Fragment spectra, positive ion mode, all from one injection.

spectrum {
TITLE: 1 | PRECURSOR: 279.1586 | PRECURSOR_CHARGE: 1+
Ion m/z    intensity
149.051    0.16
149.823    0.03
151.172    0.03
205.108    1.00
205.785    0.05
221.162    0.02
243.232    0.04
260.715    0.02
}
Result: Ion formula C16H23O4+; adduct and structure open. This scan alone may not settle the call. Some main peaks are unassigned, so the spectrum may be mixed. Retention 1229 s.

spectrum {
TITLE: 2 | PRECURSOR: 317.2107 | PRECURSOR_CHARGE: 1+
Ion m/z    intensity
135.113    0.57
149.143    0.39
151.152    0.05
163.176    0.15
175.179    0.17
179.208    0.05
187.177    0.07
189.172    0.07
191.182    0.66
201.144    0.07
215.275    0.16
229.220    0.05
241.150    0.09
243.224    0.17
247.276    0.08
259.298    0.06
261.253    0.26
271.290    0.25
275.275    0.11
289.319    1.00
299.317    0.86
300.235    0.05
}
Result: Ion formula C20H29O3+; adduct and structure open. This scan alone may not settle the call. Some main peaks are unassigned, so the spectrum may be mixed. Retention 1238 s.

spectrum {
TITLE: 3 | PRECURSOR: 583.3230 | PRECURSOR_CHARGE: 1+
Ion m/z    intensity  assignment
95.086     0.10       C7H11+
98.984     0.13       H4O4P+
109.101    0.08       C8H13+
149.060    0.04       C9H9O2+
155.010    1.00       C3H8O5P+
158.860    0.03
161.932    0.04
165.115    0.03
178.884    0.03
236.220    0.04
313.118    0.19
317.062    0.04
341.304    0.54       C21H41O3+
436.890    0.04
508.305    0.04
}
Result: Probably LPI 18:0, C27H53O12P, as [M+H-H2O]+. Estimated probability 0.76. Retention 1229 s.

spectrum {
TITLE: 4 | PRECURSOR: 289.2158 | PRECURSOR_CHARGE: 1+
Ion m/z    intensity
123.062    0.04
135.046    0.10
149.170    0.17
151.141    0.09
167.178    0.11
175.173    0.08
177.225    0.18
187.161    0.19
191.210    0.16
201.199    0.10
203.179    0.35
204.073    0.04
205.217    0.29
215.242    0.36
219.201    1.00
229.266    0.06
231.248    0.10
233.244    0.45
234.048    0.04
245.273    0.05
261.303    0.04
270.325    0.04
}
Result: Ion formula C19H29O2+; adduct and structure open. This scan alone may not settle the call. Some main peaks are unassigned, so the spectrum may be mixed. Retention 1209 s.

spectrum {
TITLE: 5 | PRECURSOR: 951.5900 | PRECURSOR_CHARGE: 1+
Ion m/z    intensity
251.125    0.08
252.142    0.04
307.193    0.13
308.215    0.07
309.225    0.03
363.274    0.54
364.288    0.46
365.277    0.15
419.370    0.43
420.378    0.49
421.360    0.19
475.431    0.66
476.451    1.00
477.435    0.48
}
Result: Tentative composition C56H87O8P2+. What was isolated is the M+2 isotope of that ion. Estimated probability 0.62. Retention 1221 s.

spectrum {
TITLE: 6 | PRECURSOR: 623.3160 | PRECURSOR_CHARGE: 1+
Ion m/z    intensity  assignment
95.086     0.02
104.107    0.12
109.101    0.03
120.966    0.05
176.993    0.20       C3H7NaO5P+
184.073    0.15       C9H12O4+•
195.003    0.06       C3H9NaO6P+
203.053    0.16       C6H12NaO6+
265.009    0.45       C6H11NaO8P+
283.019    0.89       C6H13NaO9P+
331.131    0.12
341.305    1.00       C21H41O3+
357.056    0.11       C9H19NaO11P+
381.298    0.07       C21H42NaO4+
387.193    0.04
443.254    0.53       C21H41NaO6P+
461.264    0.30       C21H43NaO7P+
575.481    0.02
605.305    0.04
623.316    0.24       C27H53NaO12P+ (precursor)
}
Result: Probably LPI 18:0, C27H53O12P, as [M+Na]+. Estimated probability 0.74. Retention 1256 s.

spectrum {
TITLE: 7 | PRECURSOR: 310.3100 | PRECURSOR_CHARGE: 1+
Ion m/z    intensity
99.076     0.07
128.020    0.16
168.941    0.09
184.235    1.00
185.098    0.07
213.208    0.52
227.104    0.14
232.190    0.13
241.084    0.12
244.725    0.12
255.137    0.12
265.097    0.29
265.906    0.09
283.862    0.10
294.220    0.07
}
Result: Tentative composition C20H40NO+. This scan alone may not settle the call. Some main peaks are unassigned, so the spectrum may be mixed. Retention 1205 s.

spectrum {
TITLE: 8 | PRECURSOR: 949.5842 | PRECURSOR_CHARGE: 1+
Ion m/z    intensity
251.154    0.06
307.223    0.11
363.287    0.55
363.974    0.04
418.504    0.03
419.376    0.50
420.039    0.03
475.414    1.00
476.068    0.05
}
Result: Tentative composition C56H87O8P2+. This scan alone may not settle the call. Retention 1219 s.

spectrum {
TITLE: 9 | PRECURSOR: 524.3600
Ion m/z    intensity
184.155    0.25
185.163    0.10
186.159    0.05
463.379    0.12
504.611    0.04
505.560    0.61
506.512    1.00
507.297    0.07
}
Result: Tentative composition C26H53NO7P+. What was isolated is the M+2 isotope of that ion. Retention 1238 s.

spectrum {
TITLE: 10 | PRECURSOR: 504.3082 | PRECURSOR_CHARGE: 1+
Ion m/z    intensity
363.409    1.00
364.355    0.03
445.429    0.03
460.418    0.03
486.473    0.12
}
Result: Ion formula C25H47NO7P+; adduct and structure open. This scan alone may not settle the call. Some main peaks are unassigned, so the spectrum may be mixed. Retention 1233 s.

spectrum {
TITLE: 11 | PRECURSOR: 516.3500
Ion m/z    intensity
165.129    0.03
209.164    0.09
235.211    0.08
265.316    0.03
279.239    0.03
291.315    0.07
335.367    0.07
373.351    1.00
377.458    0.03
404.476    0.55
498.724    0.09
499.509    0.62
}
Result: Ion formula C27H50NO8+; adduct and structure open. This scan alone may not settle the call. Some main peaks are unassigned, so the spectrum may be mixed. Retention 1203 s.

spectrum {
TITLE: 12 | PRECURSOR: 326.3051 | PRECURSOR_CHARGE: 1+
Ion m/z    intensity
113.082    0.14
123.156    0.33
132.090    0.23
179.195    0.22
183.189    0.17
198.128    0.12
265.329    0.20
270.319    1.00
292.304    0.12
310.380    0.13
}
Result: Ion formula C20H40NO2+; adduct and structure open. Retention 1251 s.

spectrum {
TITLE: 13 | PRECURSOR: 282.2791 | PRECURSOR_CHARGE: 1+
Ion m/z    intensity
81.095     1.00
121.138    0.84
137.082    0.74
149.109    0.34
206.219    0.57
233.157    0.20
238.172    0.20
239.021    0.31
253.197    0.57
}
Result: Tentative composition C18H36NO+. Some main peaks are unassigned, so the spectrum may be mixed. Retention 1241 s.

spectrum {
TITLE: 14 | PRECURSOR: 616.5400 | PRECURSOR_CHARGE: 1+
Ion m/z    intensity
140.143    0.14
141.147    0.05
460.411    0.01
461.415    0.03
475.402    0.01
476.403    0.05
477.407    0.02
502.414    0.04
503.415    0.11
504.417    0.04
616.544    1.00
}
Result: Likely inorganic or metal-containing ion. This scan alone may not settle the call. Estimated probability 0.78. Retention 1250 s.

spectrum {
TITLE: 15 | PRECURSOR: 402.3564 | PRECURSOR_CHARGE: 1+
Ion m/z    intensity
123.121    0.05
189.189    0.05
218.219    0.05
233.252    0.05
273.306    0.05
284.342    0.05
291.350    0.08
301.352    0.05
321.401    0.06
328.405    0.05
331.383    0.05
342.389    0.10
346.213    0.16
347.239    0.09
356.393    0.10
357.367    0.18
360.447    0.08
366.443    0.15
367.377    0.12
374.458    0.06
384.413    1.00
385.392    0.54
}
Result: Tentative composition C23H48NO4+. This scan alone may not settle the call. Some main peaks are unassigned, so the spectrum may be mixed. Retention 1215 s.

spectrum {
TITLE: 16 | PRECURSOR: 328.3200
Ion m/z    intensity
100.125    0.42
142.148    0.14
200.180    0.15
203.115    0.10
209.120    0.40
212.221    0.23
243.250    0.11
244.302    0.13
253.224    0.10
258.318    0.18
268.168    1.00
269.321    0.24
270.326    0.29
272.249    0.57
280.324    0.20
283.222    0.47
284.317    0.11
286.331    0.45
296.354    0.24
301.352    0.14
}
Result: Ion formula C20H42NO2+; adduct and structure open. Some main peaks are unassigned, so the spectrum may be mixed. Retention 1252 s.

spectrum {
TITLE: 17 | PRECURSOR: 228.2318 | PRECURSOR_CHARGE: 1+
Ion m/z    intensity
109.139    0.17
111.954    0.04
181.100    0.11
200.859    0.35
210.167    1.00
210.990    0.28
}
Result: Tentative composition C14H30NO+. This scan alone may not settle the call. Some main peaks are unassigned, so the spectrum may be mixed. Retention 1228 s.

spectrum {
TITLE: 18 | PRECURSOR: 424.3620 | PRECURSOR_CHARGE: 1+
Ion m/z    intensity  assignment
95.085     0.07       C7H11+
97.101     0.09       C7H13+
109.101    0.12       C8H13+
111.117    0.06       C8H15+
121.101    0.06       C9H13+
123.117    0.09       C9H15+
133.086    1.00
135.081    0.06       C9H11O+
140.107    0.09
140.144    0.06
149.060    0.16
150.063    0.05
151.097    0.06       C6H15O4+
177.112    0.14
195.123    0.05       C8H19O5+
239.149    0.07       C10H23O6+
252.269    0.58
260.175    0.05
270.279    0.16
326.270    0.08       C19H36NO3+ (C3H14O3 lost)
367.241    0.09
368.244    0.07
}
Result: [M+NH4]+ of C22H46O6; a weak lead is Laureth-5, CCCCCCCCCCCCOCCOCCOCCOCCOCCO or something close to it. Likely class: Organooxygen compounds. Estimated probability 0.70. Retention 1204 s.
Structure candidates for C22H46O6 [M+NH4]+, most likely first: 0.70 Laureth-5, CCCCCCCCCCCCOCCOCCOCCOCCOCCO | 0.30 not listed

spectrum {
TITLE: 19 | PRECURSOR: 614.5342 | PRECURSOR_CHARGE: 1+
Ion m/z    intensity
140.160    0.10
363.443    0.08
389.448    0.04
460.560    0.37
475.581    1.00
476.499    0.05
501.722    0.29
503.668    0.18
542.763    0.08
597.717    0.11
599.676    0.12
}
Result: Likely inorganic or metal-containing ion. Estimated probability 0.65. Retention 1258 s.

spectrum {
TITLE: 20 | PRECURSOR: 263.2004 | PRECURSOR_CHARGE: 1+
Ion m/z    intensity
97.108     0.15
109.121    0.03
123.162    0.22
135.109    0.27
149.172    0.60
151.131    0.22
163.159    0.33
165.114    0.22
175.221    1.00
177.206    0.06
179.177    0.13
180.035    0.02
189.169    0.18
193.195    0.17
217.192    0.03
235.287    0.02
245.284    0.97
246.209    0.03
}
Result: Ion formula C17H27O2+; adduct and structure open. This scan alone may not settle the call. Some main peaks are unassigned, so the spectrum may be mixed. Retention 1255 s.

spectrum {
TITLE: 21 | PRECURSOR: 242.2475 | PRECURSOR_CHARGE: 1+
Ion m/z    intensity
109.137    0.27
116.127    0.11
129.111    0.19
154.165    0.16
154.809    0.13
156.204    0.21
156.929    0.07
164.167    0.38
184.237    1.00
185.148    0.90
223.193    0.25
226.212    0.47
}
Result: Tentative composition C15H32NO+. This scan alone may not settle the call. Some main peaks are unassigned, so the spectrum may be mixed. Retention 1237 s.

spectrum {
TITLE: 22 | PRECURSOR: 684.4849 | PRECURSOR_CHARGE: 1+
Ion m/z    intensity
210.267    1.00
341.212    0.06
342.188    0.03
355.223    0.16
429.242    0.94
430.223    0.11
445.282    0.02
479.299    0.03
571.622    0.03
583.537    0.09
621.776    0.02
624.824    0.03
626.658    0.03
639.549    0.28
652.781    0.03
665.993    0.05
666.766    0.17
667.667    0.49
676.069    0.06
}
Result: Likely siloxane background ion. This scan alone may not settle the call. Estimated probability 0.93. Retention 1226 s.

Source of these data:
Organism: Homo sapiens
Mass spectrometer: LTQ Orbitrap Velos
Sample metadata: time: 12 h; method: lipidomics LC-MS/MS positive mode, HSS T3 column, LTQ Orbitrap Velos; treatment: icMERS-CoV infection; material: primary human airway epithelial cells
Study: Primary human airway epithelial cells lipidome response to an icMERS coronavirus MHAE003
